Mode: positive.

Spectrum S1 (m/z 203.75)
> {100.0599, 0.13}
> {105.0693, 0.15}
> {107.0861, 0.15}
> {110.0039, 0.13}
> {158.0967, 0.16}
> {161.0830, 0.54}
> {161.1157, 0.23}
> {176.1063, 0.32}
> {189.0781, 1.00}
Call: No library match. No formula scored well. RT 9.7 min.

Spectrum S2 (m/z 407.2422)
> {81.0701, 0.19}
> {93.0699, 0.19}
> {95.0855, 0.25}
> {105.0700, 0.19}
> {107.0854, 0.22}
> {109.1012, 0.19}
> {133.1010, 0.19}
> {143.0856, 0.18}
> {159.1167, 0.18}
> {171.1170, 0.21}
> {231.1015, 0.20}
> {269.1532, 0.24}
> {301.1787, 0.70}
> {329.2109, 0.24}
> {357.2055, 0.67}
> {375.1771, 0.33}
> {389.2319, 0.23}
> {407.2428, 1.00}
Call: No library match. No formula scored well. By mass alone: 171.1170 C13H15+, 159.1167 C12H15+, 143.0856 C11H11+, 133.1010 C10H13+, 109.1012 C8H13+, 107.0854 C8H11+, 105.0700 C8H9+, 95.0855 C7H11+, 93.0699 C7H9+, 81.0701 C6H9+. RT 9.8 min.

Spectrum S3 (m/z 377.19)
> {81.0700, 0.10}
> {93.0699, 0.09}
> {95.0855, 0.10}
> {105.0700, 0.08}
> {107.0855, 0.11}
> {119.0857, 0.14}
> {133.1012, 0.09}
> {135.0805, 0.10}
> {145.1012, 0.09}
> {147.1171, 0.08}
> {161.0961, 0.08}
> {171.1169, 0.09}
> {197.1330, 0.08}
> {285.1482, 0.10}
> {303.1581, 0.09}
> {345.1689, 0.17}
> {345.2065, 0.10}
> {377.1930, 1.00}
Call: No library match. No formula scored well. By mass alone: 171.1169 C13H15+, 147.1171 C11H15+, 145.1012 C11H13+, 135.0805 C9H11O+, 133.1012 C10H13+, 119.0857 C9H11+, 107.0855 C8H11+, 105.0700 C8H9+, 95.0855 C7H11+, 93.0699 C7H9+, 81.0700 C6H9+. RT 9.8 min.

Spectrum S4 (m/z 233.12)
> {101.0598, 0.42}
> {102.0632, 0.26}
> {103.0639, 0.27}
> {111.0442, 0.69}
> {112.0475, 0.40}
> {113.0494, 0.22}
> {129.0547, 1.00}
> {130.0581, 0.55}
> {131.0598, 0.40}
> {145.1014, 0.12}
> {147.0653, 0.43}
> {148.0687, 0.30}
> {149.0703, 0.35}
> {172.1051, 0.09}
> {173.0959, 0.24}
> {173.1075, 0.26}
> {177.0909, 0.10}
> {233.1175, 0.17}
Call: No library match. No formula scored well. By mass alone: 129.0547 C6H9O3+, 101.0598 C5H9O2+. RT 9.8 min.

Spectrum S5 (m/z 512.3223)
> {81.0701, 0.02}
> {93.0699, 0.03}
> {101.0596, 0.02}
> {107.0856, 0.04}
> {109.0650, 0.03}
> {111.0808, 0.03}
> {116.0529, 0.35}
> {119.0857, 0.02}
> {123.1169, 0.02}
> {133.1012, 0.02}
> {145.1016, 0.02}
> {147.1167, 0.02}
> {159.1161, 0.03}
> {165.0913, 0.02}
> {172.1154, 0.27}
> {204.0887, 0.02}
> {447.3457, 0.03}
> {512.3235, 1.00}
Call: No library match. No formula scored well. By mass alone: 147.1167 C11H15+, 111.0808 C7H11O+, 109.0650 C7H9O+, 107.0856 C8H11+, 101.0596 C5H9O2+, 93.0699 C7H9+. RT 9.9 min.

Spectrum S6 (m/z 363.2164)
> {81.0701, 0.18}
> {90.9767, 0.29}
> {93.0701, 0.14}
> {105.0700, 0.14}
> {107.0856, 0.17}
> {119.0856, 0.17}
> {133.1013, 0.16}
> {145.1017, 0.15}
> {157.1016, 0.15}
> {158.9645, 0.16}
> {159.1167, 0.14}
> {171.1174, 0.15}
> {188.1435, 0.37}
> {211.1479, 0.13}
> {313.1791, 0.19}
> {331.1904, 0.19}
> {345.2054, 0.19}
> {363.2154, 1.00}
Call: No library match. No formula scored well. By mass alone: 171.1174 C13H15+, 159.1167 C12H15+, 157.1016 C12H13+, 145.1017 C11H13+, 133.1013 C10H13+, 119.0856 C9H11+, 107.0856 C8H11+, 105.0700 C8H9+, 93.0701 C7H9+, 81.0701 C6H9+. RT 9.9 min.

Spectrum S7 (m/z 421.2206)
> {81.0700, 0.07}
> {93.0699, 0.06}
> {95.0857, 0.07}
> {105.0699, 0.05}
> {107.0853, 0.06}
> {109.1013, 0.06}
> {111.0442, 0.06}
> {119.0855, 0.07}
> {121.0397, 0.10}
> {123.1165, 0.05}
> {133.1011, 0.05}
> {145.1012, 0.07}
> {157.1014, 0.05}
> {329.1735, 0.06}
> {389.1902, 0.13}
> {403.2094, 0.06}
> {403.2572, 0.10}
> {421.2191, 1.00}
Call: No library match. No formula scored well. By mass alone: 157.1014 C12H13+, 145.1012 C11H13+, 133.1011 C10H13+, 123.1165 C9H15+, 119.0855 C9H11+, 111.0442 C6H7O2+, 109.1013 C8H13+, 107.0853 C8H11+, 105.0699 C8H9+, 95.0857 C7H11+, 93.0699 C7H9+, 81.0700 C6H9+. RT 9.9 min.

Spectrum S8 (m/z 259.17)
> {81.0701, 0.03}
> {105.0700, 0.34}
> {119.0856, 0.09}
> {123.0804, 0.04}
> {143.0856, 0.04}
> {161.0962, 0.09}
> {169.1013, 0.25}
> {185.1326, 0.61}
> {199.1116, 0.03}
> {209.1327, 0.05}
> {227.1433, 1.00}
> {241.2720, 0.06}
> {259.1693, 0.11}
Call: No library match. No formula scored well. By mass alone: 169.1013 C13H13+, 119.0856 C9H11+, 105.0700 C8H9+. RT 9.9 min.

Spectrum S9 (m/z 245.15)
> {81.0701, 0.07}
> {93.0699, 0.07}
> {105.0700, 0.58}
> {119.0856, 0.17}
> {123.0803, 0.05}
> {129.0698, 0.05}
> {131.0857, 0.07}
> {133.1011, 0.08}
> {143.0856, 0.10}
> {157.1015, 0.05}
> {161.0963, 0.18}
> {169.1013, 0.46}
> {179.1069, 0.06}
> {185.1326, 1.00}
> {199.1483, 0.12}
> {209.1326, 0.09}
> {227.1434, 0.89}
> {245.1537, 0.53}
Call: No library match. No formula scored well. By mass alone: 133.1011 C10H13+, 119.0856 C9H11+, 105.0700 C8H9+, 93.0699 C7H9+, 81.0701 C6H9+. RT 9.9 min.

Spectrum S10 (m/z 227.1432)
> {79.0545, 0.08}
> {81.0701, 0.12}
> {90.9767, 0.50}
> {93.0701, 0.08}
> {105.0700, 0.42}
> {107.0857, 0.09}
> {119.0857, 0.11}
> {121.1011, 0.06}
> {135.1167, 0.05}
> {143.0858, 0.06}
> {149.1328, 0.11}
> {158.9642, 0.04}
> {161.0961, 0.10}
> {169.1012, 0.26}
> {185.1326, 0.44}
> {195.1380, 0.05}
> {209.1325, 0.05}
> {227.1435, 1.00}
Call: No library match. No formula scored well. By mass alone: 169.1012 C13H13+, 149.1328 C11H17+, 143.0858 C11H11+, 135.1167 C10H15+, 121.1011 C9H13+, 119.0857 C9H11+, 107.0857 C8H11+, 105.0700 C8H9+, 93.0701 C7H9+, 81.0701 C6H9+, 79.0545 C6H7+. RT 9.9 min.

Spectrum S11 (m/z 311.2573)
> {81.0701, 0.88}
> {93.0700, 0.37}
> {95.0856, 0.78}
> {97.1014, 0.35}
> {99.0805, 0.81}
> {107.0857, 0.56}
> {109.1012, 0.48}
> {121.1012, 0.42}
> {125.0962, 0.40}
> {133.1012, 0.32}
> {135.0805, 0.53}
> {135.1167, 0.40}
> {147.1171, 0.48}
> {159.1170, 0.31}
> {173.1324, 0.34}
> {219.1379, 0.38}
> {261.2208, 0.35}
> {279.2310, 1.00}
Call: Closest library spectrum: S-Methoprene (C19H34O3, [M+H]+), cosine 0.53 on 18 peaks; too weak to name it. No formula scored well. By mass alone: 135.1167 C10H15+, 125.0962 C8H13O+, 121.1012 C9H13+, 109.1012 C8H13+, 107.0857 C8H11+, 99.0805 C6H11O+, 97.1014 C7H13+, 95.0856 C7H11+, 93.0700 C7H9+, 81.0701 C6H9+. RT 9.9 min.

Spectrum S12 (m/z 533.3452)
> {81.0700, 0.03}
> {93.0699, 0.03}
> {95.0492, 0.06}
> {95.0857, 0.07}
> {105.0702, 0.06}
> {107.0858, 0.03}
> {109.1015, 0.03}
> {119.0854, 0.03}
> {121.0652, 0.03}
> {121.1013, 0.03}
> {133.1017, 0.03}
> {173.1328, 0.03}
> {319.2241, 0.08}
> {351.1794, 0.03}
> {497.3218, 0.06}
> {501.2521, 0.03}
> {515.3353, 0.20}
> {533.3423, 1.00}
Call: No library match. No formula scored well. By mass alone: 173.1328 C13H17+, 133.1017 C10H13+, 121.1013 C9H13+, 121.0652 C8H9O+, 119.0854 C9H11+, 109.1015 C8H13+, 107.0858 C8H11+, 105.0702 C8H9+, 95.0857 C7H11+, 95.0492 C6H7O+, 93.0699 C7H9+, 81.0700 C6H9+. RT 9.9 min.

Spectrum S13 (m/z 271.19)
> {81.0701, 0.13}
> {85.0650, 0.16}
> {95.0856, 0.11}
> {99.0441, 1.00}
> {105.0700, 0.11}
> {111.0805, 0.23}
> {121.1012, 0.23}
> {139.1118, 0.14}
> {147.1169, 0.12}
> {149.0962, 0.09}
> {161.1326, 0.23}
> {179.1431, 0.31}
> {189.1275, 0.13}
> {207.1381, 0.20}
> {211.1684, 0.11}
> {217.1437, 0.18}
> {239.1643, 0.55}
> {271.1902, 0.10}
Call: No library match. No formula scored well. By mass alone: 139.1118 C9H15O+, 121.1012 C9H13+, 111.0805 C7H11O+, 99.0441 C5H7O2+, 95.0856 C7H11+, 85.0650 C5H9O+, 81.0701 C6H9+. RT 9.9 min.

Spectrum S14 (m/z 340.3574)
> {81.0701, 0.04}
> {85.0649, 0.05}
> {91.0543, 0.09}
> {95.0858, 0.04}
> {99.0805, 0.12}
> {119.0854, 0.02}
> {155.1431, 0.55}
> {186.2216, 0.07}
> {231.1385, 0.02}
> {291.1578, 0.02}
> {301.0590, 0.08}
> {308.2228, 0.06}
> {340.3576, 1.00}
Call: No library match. No formula scored well. By mass alone: 155.1431 C10H19O+, 99.0805 C6H11O+, 95.0858 C7H11+, 91.0543 C7H7+, 85.0649 C5H9O+, 81.0701 C6H9+. Possible markers: 91.0543 (benzyl or tropylium). RT 9.9 min.

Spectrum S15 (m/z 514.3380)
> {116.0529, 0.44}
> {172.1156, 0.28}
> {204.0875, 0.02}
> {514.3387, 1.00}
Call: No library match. No formula scored well. RT 9.9 min.

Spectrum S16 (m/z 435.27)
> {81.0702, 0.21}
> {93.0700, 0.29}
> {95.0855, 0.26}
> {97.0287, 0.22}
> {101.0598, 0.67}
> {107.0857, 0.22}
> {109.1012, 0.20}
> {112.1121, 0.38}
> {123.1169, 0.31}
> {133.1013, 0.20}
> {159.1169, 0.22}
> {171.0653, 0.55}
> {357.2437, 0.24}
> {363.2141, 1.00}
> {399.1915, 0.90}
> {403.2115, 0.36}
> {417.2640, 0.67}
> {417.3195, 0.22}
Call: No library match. No formula scored well. By mass alone: 159.1169 C12H15+, 133.1013 C10H13+, 123.1169 C9H15+, 112.1121 C7H14N+, 109.1012 C8H13+, 107.0857 C8H11+, 101.0598 C5H9O2+, 97.0287 C5H5O2+, 95.0855 C7H11+, 93.0700 C7H9+, 81.0702 C6H9+. RT 10.0 min.

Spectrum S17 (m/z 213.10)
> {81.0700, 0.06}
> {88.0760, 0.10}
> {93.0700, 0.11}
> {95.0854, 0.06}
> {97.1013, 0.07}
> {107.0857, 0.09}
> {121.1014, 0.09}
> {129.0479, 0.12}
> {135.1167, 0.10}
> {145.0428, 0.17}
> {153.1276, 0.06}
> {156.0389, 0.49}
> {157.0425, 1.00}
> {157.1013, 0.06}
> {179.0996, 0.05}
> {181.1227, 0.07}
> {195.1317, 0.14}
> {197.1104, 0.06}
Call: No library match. No formula scored well. By mass alone: 121.1014 C9H13+, 107.0857 C8H11+, 97.1013 C7H13+, 95.0854 C7H11+, 93.0700 C7H9+, 88.0760 C4H10NO+, 81.0700 C6H9+. RT 10.0 min.

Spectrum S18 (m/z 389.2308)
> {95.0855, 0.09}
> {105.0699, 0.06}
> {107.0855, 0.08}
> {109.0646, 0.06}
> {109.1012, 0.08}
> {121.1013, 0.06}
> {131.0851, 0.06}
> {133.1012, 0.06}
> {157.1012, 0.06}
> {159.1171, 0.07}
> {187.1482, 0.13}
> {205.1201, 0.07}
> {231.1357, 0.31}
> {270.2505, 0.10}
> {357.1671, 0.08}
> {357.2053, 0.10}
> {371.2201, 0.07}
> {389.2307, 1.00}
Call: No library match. No formula scored well. By mass alone: 159.1171 C12H15+, 157.1012 C12H13+, 133.1012 C10H13+, 131.0851 C10H11+, 121.1013 C9H13+, 109.1012 C8H13+, 107.0855 C8H11+, 105.0699 C8H9+, 95.0855 C7H11+. RT 10.0 min.

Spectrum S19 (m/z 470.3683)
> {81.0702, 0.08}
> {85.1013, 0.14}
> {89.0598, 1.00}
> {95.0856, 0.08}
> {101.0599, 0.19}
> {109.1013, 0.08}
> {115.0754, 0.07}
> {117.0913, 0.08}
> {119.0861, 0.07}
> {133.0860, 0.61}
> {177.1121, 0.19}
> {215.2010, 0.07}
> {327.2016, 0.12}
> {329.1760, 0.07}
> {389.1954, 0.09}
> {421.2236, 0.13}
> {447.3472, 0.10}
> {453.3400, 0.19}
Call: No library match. No formula scored well. By mass alone: 133.0860 C6H13O3+, 119.0861 C9H11+, 117.0913 C6H13O2+, 115.0754 C6H11O2+, 109.1013 C8H13+, 101.0599 C5H9O2+, 95.0856 C7H11+, 89.0598 C4H9O2+, 85.1013 C6H13+, 81.0702 C6H9+. Possible markers: 133.0860 (polyethylene glycol unit), 89.0598 (polyethylene glycol unit). RT 10.0 min.

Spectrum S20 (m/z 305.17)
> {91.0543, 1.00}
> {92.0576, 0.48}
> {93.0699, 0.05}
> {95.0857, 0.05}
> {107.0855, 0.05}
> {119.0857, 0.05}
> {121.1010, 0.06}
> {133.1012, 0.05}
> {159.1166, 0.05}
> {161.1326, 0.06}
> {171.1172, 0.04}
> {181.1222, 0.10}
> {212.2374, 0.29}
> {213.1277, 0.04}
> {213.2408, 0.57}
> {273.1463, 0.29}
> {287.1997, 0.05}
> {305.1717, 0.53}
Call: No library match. No formula scored well. By mass alone: 161.1326 C12H17+, 119.0857 C9H11+, 107.0855 C8H11+, 93.0699 C7H9+, 91.0543 C7H7+. Possible markers: 91.0543 (benzyl or tropylium). RT 10.0 min.

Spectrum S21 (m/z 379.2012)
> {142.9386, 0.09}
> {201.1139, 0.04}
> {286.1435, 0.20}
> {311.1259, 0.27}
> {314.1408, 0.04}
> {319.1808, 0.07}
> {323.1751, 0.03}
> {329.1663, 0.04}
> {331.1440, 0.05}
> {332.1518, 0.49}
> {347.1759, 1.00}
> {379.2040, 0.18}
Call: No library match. No formula scored well. RT 10.1 min.

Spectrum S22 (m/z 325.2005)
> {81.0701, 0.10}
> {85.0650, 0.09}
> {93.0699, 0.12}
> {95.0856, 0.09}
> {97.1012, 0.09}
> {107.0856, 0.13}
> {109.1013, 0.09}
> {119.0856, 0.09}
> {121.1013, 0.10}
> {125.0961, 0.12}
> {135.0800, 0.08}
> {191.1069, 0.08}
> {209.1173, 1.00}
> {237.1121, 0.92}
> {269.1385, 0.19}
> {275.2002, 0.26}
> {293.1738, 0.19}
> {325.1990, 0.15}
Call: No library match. No formula scored well. By mass alone: 125.0961 C8H13O+, 121.1013 C9H13+, 119.0856 C9H11+, 109.1013 C8H13+, 107.0856 C8H11+, 97.1012 C7H13+, 95.0856 C7H11+, 93.0699 C7H9+, 85.0650 C5H9O+, 81.0701 C6H9+. RT 10.1 min.

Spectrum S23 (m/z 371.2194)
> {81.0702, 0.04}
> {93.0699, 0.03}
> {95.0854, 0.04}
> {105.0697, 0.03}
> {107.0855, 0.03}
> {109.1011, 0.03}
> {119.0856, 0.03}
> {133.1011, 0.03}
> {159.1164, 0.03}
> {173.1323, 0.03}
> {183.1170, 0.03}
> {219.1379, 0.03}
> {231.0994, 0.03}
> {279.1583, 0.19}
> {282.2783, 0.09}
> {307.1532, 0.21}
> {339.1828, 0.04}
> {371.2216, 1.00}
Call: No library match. No formula scored well. By mass alone: 173.1323 C13H17+, 159.1164 C12H15+, 133.1011 C10H13+, 119.0856 C9H11+, 109.1011 C8H13+, 107.0855 C8H11+, 105.0697 C8H9+, 95.0854 C7H11+, 93.0699 C7H9+, 81.0702 C6H9+. RT 10.1 min.

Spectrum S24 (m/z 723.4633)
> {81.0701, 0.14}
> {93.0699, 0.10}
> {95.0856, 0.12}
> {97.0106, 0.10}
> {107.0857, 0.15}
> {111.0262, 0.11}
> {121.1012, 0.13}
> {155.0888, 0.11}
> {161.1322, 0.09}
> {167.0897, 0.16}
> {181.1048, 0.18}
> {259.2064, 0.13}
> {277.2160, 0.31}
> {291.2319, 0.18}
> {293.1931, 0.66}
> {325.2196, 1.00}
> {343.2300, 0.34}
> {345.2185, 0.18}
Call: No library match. No formula scored well. By mass alone: 161.1322 C12H17+, 121.1012 C9H13+, 107.0857 C8H11+, 95.0856 C7H11+, 93.0699 C7H9+, 81.0701 C6H9+. RT 10.1 min.

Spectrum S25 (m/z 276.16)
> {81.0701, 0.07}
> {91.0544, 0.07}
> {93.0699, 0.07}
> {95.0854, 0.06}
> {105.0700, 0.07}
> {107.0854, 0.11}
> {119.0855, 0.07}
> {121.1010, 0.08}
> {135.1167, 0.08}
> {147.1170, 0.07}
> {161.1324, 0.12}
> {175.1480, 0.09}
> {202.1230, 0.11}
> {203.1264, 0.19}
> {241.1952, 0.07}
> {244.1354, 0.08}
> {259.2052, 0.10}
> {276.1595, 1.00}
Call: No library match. No formula scored well. By mass alone: 161.1324 C12H17+, 147.1170 C11H15+, 135.1167 C10H15+, 121.1010 C9H13+, 119.0855 C9H11+, 107.0854 C8H11+, 105.0700 C8H9+, 95.0854 C7H11+, 93.0699 C7H9+, 91.0544 C7H7+, 81.0701 C6H9+. Possible markers: 91.0544 (benzyl or tropylium). RT 10.2 min.

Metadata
Source given for the study: environmental samples
MS platform: Q Exactive
Preparation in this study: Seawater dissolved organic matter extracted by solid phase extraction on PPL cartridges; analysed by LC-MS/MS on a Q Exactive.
Setting: coral reef
Extract: PPL solid phase extraction
Material: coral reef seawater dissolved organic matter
Title: Coral Reef DOM - HRAMP
